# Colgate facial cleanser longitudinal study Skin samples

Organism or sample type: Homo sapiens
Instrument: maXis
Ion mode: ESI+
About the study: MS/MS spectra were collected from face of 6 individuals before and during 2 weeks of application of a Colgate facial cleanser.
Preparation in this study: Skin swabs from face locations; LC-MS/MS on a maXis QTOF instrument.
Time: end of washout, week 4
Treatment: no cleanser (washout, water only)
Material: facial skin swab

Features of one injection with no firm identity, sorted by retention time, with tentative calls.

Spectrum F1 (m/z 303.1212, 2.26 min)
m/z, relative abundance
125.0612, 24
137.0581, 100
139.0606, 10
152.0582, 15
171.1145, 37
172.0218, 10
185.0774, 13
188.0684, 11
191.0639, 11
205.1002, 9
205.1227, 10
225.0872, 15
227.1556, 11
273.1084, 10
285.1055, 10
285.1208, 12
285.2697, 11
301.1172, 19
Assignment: Tentative composition C17H19O5+. A better scan would help confirm this. Much of the strong signal is not assigned to this ion.

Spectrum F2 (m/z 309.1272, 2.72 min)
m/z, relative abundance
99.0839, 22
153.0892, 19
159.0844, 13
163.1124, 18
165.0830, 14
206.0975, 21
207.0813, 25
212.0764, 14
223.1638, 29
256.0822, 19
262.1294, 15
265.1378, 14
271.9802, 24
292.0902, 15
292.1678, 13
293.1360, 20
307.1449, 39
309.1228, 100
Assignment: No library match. No formula scored well. Neutral losses: CO2 to 265.1378. Low-mass fragments fit 163.1124 C11H15O+.

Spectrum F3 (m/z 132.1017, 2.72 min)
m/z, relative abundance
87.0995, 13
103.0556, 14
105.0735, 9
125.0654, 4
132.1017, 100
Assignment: Ion formula C6H14NO2+; adduct and structure open.

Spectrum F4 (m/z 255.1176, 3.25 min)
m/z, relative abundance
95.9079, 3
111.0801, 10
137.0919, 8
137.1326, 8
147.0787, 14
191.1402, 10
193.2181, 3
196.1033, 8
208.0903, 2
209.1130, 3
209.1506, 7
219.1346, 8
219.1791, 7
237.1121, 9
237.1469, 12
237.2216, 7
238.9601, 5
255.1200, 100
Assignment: Tentative composition C11H20NaO5+. This ion alone may not settle the call.

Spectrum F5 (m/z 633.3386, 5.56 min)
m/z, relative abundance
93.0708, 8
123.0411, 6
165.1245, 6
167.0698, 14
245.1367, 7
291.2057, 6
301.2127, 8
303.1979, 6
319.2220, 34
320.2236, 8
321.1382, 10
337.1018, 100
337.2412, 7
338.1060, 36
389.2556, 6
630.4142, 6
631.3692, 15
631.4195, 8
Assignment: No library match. Candidate ion formulas, none certain: C33H49N2O10+, score 0.17. Low-mass fragments fit 93.0708 C7H9+.

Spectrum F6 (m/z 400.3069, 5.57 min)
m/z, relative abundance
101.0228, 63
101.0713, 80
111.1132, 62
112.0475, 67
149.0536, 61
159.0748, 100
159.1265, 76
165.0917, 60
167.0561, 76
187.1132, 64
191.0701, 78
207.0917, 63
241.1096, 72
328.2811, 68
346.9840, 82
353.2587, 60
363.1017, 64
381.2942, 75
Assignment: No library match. No formula scored well. Low-mass fragments fit 101.0713 C4H9N2O+, 101.0228 C4H5O3+.

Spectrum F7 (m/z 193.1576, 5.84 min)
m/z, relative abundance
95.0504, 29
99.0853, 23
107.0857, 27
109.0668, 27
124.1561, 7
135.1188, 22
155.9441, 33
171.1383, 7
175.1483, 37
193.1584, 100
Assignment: C13H21O+; most likely C13H20O as [M+H]+. No structure assigned.

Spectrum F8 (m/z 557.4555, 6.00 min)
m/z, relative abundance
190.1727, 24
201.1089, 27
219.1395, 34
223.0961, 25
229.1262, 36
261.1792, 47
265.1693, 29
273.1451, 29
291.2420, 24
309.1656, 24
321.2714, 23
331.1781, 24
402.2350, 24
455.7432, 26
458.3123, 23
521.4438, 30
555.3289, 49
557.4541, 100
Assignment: Tentative composition C36H61O4+. A better scan would help confirm this. Much of the strong signal is not assigned to this ion.
